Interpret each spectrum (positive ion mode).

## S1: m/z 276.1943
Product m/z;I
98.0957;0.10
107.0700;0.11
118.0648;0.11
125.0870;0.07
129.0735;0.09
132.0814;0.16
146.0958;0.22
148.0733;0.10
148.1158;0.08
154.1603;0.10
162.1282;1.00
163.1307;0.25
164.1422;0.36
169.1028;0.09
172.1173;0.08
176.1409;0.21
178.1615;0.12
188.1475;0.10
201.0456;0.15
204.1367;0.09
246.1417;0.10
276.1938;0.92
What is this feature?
Ion formula probably C17H26NO2+. (p = 0.68). Elutes at 5.3 min.
Peaks: 98.0957 = C6H12N+; 118.0648 = C8H8N+; 132.0814 = C9H10N+; 146.0958 = C10H12N+; 154.1603 = C10H20N+; 162.1282 = C11H16N+; 164.1422 = C11H18N+; 178.1615 = C12H20N+; 204.1367 = C13H18NO+; 276.1938 = precursor
Possible structures for C17H25NO2 [M+H]+ (probability): Betameprodine, CCC(=O)OC1(c2ccccc2)CCN(C)CC1CC 0.18; something else 0.82

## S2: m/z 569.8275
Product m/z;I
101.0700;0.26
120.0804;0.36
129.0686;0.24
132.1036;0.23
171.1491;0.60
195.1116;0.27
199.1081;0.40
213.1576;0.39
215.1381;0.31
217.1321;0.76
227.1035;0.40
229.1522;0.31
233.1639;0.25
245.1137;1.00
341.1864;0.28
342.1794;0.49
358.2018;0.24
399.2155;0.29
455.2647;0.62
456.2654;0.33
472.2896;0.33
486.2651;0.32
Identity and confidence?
By mass alone: 101.0700 C4H9N2O+. Elutes at 5.3 min.

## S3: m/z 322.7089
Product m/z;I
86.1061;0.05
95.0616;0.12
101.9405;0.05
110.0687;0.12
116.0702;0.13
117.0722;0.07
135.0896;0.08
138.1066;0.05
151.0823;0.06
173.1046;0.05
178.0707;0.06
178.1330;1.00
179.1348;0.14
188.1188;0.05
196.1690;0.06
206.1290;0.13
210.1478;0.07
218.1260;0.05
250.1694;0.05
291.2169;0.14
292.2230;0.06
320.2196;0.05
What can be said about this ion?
By mass alone: 116.0702 C5H10NO2+, 95.0616 C5H7N2+. Elutes at 5.4 min.

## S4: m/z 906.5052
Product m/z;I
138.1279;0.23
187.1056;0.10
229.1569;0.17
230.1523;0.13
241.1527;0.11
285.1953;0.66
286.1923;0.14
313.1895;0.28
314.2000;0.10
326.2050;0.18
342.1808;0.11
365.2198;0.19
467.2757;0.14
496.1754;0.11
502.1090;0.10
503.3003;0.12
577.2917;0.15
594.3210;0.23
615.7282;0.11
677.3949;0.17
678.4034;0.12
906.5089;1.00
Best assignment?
Ion formula probably C46H68N9O10+. Another ion of the same compound would help confirm this. (p = 0.64). Elutes at 5.3 min.
Peaks: 138.1279 = C9H16N+; 502.1090 = C18H16N9O9+; 906.5089 = precursor

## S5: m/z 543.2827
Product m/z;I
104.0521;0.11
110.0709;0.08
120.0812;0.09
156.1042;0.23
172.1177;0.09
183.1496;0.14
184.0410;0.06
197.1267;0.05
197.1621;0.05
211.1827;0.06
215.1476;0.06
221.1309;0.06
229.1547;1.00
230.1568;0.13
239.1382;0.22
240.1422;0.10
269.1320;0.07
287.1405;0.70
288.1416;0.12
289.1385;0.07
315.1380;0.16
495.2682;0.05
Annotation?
Ion formula probably C25H43N4O7S+. (p = 0.71). Elutes at 5.3 min.
Peaks: 104.0521 = C4H10NS+; 110.0709 = C5H8N3+; 120.0812 = C8H10N+; 156.1042 = C8H14NO2+; 172.1177 = C9H18NS+; 183.1496 = C10H19N2O+; 197.1267 = C5H17N4O4+; 211.1827 = C12H23N2O+; 215.1476 = C12H23OS+; 229.1547 = C11H21N2O3+; 495.2682 = C24H39N4O5S+

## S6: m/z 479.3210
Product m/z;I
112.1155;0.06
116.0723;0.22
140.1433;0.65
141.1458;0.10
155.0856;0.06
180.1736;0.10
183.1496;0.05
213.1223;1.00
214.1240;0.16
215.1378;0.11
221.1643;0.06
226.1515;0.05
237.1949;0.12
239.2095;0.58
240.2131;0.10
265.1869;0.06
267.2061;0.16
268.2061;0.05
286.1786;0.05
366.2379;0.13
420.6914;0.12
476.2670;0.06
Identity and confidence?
Likely formula C25H42N4O5 ([M+H]+, ion C25H43N4O5+). (p = 0.80). Elutes at 5.4 min.
Peaks: 116.0723 = C5H10NO2+; 140.1433 = C9H18N+; 155.0856 = C12H11+; 180.1736 = C12H22N+; 183.1496 = C10H19N2O+; 215.1378 = C10H19N2O3+; 221.1643 = C13H21N2O+; 265.1869 = C10H25N4O4+; 268.2061 = C19H26N+; 366.2379 = C19H32N3O4+

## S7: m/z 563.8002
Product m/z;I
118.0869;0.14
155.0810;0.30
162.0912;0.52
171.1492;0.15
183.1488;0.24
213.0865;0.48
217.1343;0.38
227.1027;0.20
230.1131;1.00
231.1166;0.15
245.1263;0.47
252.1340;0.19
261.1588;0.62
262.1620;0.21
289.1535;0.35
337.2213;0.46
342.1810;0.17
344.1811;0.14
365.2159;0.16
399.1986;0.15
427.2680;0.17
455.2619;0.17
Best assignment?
By mass alone: 118.0869 C5H12NO2+. Elutes at 5.3 min.

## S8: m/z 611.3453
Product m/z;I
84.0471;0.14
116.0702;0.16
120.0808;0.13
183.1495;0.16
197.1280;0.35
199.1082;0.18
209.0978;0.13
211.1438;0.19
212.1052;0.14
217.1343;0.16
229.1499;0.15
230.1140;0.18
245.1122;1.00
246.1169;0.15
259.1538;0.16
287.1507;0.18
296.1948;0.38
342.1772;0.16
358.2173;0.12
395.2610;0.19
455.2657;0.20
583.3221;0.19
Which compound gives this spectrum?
By mass alone: 116.0702 C5H10NO2+. Elutes at 5.3 min.

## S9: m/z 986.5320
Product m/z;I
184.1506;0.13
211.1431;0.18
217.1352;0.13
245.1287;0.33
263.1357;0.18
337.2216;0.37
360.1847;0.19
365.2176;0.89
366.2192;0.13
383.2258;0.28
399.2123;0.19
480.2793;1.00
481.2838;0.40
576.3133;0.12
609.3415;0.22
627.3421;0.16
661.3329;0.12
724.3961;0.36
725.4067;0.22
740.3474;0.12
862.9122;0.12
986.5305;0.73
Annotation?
Likely formula C51H71N9O11 ([M+H]+, ion C51H72N9O11+). This scan alone may not settle the call. (p = 0.90). Elutes at 5.2 min.
Peaks: 217.1352 = C13H17N2O+; 986.5305 = precursor
Possible structures for C51H71N9O11 [M+H]+ (probability): CCC(C)C(NC(=O)C1CCCN1C(=O)CNC(=O)C1CCCN1C(=O)C(Cc1ccccc1)NC(=O)C1CCCN1C(=O)C(Cc1ccc(O)cc1)NC(=O)C(N)C(C)C)C(=O)N1CCCC1C(=O)O 0.47; CC(C)CC(NC(=O)C1CCCN1C(=O)CNC(=O)C1CCCN1C(=O)C(Cc1ccccc1)NC(=O)C1CCCN1C(=O)C(Cc1ccc(O)cc1)NC(=O)C(N)C(C)C)C(=O)N1CCCC1C(=O)O (in silico) 0.03; something else 0.50

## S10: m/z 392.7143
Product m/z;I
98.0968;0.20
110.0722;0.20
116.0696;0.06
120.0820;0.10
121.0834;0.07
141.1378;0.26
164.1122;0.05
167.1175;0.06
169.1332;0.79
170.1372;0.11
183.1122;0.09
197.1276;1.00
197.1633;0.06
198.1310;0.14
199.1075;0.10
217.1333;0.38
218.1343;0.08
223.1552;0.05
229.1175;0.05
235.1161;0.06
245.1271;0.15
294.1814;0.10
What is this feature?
By mass alone: 141.1378 C8H17N2+, 116.0696 C5H10NO2+, 98.0968 C6H12N+. Elutes at 5.1 min.

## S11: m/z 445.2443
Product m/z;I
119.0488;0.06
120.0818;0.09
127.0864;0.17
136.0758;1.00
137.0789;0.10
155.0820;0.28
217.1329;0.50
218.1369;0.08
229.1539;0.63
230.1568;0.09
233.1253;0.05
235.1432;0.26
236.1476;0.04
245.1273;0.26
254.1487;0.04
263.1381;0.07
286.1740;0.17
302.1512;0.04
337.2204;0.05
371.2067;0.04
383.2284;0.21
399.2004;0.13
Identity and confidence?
Ranked ion formulas (unconfirmed): C23H33N4O5+ 0.08. Mass differences fit C2H6O to 399.2004. By mass alone: 120.0818 C8H10N+. Elutes at 5.2 min.

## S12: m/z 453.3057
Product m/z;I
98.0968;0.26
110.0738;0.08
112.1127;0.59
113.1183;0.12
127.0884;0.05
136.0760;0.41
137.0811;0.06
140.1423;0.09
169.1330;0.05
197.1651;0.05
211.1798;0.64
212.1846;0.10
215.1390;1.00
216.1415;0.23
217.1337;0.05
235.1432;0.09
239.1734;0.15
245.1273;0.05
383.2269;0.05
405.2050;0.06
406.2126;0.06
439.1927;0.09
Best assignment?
Ion formula probably C23H41N4O5+. This scan alone may not settle the call. (p = 0.73). Elutes at 5.1 min.
Peaks: 98.0968 = C6H12N+; 112.1127 = C7H14N+; 127.0884 = C6H11N2O+; 136.0760 = C8H10NO+; 140.1423 = C9H18N+; 169.1330 = C9H17N2O+; 197.1651 = C11H21N2O+; 211.1798 = C12H23N2O+; 215.1390 = C10H19N2O3+; 217.1337 = C13H17N2O+; 239.1734 = C8H23N4O4+; 383.2269 = C18H31N4O5+

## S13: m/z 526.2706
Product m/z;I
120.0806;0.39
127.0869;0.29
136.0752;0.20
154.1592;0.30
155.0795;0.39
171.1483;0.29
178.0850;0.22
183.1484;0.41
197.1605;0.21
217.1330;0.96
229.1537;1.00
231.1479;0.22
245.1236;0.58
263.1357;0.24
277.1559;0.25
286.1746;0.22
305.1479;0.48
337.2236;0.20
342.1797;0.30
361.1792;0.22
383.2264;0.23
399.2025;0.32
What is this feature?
By mass alone: 154.1592 C10H20N+. Elutes at 5.3 min.

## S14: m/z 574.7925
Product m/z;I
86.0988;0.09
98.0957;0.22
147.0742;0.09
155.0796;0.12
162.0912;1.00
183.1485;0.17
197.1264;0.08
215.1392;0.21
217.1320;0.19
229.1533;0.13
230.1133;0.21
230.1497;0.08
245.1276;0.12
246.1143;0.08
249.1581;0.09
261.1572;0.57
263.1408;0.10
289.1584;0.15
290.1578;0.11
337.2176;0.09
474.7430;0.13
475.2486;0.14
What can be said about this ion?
By mass alone: 98.0957 C6H12N+. Elutes at 5.3 min.

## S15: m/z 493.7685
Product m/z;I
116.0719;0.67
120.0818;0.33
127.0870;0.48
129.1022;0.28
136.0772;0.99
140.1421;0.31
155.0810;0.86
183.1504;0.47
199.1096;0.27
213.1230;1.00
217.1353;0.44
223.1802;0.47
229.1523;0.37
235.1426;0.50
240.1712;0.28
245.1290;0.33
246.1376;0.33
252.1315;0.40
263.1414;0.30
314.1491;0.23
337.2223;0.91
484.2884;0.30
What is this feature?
By mass alone: 140.1421 C9H18N+, 116.0719 C5H10NO2+. Elutes at 5.2 min.

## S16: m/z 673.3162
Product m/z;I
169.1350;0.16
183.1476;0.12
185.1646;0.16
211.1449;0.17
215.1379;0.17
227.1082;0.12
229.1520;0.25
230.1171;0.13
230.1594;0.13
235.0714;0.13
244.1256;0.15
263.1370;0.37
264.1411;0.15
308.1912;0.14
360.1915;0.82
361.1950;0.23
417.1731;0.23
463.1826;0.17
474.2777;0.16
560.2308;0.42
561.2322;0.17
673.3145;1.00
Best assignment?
Likely formula C30H46N6O10 ([M+Na]+, ion C30H46N6NaO10+). Another ion of the same compound would help confirm this. (p = 0.74). Elutes at 5.1 min.
Peaks: 169.1350 = C9H17N2O+; 183.1476 = C8H20N2NaO+; 185.1646 = C10H21N2O+; 229.1520 = C9H22N2NaO3+; 673.3145 = precursor

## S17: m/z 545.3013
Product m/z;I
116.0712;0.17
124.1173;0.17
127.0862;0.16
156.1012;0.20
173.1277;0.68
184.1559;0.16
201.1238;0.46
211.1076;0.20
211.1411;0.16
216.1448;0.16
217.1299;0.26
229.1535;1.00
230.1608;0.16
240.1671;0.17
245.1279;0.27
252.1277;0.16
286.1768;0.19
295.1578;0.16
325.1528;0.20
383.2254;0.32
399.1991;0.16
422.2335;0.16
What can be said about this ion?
By mass alone: 116.0712 C5H10NO2+. Elutes at 5.4 min.

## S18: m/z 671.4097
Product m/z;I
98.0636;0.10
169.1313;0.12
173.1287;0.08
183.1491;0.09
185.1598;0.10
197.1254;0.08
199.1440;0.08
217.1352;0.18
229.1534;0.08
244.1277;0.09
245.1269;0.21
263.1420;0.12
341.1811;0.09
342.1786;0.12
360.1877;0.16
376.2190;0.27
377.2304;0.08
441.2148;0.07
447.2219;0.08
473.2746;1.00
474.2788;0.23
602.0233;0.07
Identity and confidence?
Tentatively CC(C)CC(NC(=O)C(Cc1ccccc1)NC(=O)C1CCCN1C(=O)C1CCCN1C(=O)C(NC(=O)C(N)C(C)C)C(C)C)C(=O)O or a related isomer (C35H54N6O7, [M+H]+). (p = 0.53). Elutes at 5.2 min.
Peaks: 173.1287 = C8H17N2O2+; 183.1491 = C10H19N2O+; 197.1254 = C5H17N4O4+; 199.1440 = C10H19N2O2+; 217.1352 = C13H17N2O+; 229.1534 = C11H21N2O3+; 360.1877 = C14H26N5O6+; 447.2219 = C22H31N4O6+
Possible structures for C35H54N6O7 [M+H]+ (probability): CC(C)CC(NC(=O)C(Cc1ccccc1)NC(=O)C1CCCN1C(=O)C1CCCN1C(=O)C(NC(=O)C(N)C(C)C)C(C)C)C(=O)O 0.53; CCC(C)C(NC(=O)C(Cc1ccccc1)NC(=O)C1CCCN1C(=O)C1CCCN1C(=O)C(NC(=O)C(N)C(C)C)C(C)C)C(=O)O (in silico) 0.05; something else 0.42

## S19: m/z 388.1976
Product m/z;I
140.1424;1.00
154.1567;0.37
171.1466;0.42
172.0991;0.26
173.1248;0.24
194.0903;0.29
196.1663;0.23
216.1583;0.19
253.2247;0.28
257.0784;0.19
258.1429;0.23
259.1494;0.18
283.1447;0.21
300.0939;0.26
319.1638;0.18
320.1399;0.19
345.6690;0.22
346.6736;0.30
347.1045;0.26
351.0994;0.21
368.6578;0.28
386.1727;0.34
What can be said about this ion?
By mass alone: 140.1424 C9H18N+. Elutes at 5.2 min.

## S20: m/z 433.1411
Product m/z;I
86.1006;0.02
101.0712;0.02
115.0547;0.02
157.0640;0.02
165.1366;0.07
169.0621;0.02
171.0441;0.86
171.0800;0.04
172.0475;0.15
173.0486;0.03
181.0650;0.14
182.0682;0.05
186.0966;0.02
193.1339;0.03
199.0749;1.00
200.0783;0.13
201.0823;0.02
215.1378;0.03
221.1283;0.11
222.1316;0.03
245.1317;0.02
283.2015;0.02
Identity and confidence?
Tentatively CCOc1ccc2ccccc2c1C(=O)NC(C(=O)O)C1NC(C(=O)O)C(C)(C)S1 (C21H24N2O6S, [M+H]+). (p = 0.68). Elutes at 5.4 min.
Peaks: 221.1283 = C12H17N2O2+
Possible structures for C21H24N2O6S [M+H]+ (probability): CCOc1ccc2ccccc2c1C(=O)NC(C(=O)O)C1NC(C(=O)O)C(C)(C)S1 0.68; something else 0.32

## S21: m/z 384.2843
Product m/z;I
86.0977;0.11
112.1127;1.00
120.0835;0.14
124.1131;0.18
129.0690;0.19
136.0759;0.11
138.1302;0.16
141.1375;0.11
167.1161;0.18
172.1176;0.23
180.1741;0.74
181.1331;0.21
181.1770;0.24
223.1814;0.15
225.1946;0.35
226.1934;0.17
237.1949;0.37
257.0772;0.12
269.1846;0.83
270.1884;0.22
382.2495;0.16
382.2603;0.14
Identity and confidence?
Ranked ion formulas (unconfirmed): C20H38N3O4+ 0.24. By mass alone: 141.1375 C8H17N2+, 124.1131 C8H14N+, 112.1127 C7H14N+, 86.0977 C5H12N+. Elutes at 5.4 min.

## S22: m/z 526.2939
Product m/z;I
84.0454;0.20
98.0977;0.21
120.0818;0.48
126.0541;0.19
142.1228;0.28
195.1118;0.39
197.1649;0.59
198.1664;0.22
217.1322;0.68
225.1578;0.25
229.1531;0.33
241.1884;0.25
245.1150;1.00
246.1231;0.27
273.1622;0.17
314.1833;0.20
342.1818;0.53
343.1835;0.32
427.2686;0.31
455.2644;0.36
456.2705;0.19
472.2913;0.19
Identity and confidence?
By mass alone: 98.0977 C6H12N+, 84.0454 C4H6NO+. Elutes at 5.4 min.

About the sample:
Instrument: maxis
Preparation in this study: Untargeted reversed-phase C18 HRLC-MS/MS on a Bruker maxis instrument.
Run type: medium control
Medium: RPMI
Project: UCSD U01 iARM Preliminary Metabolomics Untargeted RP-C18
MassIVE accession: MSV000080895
